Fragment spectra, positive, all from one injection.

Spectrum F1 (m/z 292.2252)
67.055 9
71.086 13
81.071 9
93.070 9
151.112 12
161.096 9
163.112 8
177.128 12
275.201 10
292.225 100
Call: Fragments with one fitting formula: 163.112 C11H15O+, 161.096 C11H13O+, 81.071 C6H9+. Formula: undetermined. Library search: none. Elutes at 274 s.

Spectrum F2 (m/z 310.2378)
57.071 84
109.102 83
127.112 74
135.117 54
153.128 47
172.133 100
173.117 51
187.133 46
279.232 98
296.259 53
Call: Tentative composition C18H32NO3+. Estimated probability 0.83. Elutes at 280 s.
Peak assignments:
187.133: C10H19O3+
173.117: C9H17O3+
172.133: C9H18NO2+
153.128: C10H17O+
135.117: C10H15+
127.112: C8H15O+
109.102: C8H13+
57.071: C4H9+

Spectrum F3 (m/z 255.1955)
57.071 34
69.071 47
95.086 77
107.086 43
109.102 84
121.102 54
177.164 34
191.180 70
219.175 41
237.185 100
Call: Ion C15H27O3+, likely [M+H]+ of C15H26O3; structure open. Estimated probability 0.85. Elutes at 274 s.
Peak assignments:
237.185: C15H25O2+ (loss of H2O)
219.175: C15H23O+ (loss of 2 H2O)
191.180: C14H23+ (loss of CH2O2 + H2O)
177.164: C13H21+ (loss of C2H6O3)
121.102: C9H13+
109.102: C8H13+
107.086: C8H11+
95.086: C7H11+
69.071: C5H9+
57.071: C4H9+

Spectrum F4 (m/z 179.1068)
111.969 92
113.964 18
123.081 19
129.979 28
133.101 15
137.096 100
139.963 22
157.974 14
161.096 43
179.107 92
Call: Ion C11H15O2+, likely [M+H]+ of C11H14O2; structure open. Estimated probability 0.86. Elutes at 276 s.
Possible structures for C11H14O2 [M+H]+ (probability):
CC12CCC(=O)C=C1CCCC2=O: 13%
1,3a-dimethyl-3,5,6,7-tetrahydroindene-2,4-dione, CC1=C2CCCC(=O)C2(C)CC1=O: 4%
none of these: 83%
Peak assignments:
179.107: C11H15O2+ (precursor)
161.096: C11H13O+ (loss of H2O)
137.096: C9H13O+ (loss of C2H2O)
133.101: C10H13+ (loss of CH2O2)
123.081: C8H11O+ (loss of C3H4O)

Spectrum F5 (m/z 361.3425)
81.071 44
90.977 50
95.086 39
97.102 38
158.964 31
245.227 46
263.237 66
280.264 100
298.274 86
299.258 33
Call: Fragments with one fitting formula: 97.102 C7H13+, 95.086 C7H11+, 81.071 C6H9+. Ranked ion formulas (unconfirmed): C20H45N2O3+ 0.36. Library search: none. Elutes at 276 s.

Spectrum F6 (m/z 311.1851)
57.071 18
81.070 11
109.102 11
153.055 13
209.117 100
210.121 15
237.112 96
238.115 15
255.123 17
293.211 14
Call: Ion C17H27O5+, likely [M+H]+ of C17H26O5; structure open. Estimated probability 0.87. Elutes at 273 s.
Peak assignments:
255.123: C13H19O5+ (loss of C4H8)
237.112: C13H17O4+ (loss of C4H10O)
209.117: C12H17O3+
153.055: C8H9O3+
109.102: C8H13+
81.070: C6H9+
57.071: C4H9+

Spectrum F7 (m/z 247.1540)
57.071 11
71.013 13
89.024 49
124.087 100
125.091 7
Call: Tentative composition C12H23O5+. This ion alone may not settle the call. Elutes at 270 s.

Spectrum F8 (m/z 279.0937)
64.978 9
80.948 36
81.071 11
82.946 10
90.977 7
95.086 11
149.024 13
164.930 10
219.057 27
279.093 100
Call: Tentative composition C18H16OP+. Elutes at 277 s.

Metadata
Species: Homo sapiens
Acquired on: Q Exactive
Study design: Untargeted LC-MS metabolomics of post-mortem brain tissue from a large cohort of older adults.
This injection: material: brain tissue
Title: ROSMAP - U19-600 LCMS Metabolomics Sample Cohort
